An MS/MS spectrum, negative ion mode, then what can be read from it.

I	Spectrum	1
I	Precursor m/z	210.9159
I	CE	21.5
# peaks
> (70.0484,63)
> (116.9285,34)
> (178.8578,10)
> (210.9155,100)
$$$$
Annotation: Reads as inorganic or metal-containing ion. A better scan would help confirm this. Estimated probability 0.78. RT 5.8 min.

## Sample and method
Sample origin: Solanum lycopersicum
Mass spectrometer: Thermo Q Exactive Plus Orbitrap
This injection: material: roots; strain: Moneymaker; extract: isopropanol/chloroform/methanol lipid extraction; method: C30 reversed phase, negative mode; treatment: hypoxia (48 h waterlogging); chromatography: Reversed phase; Thermo Accucore C30 (150 x 2.1mm,2.6um)
Title: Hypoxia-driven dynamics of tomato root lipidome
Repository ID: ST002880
